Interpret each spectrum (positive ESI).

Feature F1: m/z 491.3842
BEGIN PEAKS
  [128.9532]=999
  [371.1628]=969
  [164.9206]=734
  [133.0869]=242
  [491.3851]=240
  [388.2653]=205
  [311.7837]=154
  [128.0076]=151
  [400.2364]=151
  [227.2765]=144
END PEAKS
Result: Ion formula probably C29H51N2O4+. A better scan would help confirm this. Much of the strong signal is not assigned to this ion. Retention 14.1 min.

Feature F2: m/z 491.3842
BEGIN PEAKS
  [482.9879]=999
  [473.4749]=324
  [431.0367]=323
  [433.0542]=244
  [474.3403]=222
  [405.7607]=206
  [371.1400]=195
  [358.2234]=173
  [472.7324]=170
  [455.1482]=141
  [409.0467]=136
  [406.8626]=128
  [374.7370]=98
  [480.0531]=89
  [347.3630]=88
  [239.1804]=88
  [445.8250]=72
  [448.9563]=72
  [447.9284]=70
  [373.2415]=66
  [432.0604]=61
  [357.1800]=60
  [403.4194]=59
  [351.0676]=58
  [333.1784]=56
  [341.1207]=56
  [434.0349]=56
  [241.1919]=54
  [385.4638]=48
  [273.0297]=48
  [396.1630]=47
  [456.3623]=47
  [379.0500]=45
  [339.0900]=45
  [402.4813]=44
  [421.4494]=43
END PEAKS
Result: Ion formula probably C29H51N2O4+. A better scan would help confirm this. Much of the strong signal is not assigned to this ion. Retention 14.1 min.

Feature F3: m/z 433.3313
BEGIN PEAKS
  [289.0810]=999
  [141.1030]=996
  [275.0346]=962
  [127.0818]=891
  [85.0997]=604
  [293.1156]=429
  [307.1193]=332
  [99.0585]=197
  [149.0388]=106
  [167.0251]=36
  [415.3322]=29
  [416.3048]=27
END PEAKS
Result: Ion formula probably C27H45O4+. A better scan would help confirm this. Much of the strong signal is not assigned to this ion. Retention 14.2 min.

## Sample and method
Instrument: LTQ Velos ETD
Sample: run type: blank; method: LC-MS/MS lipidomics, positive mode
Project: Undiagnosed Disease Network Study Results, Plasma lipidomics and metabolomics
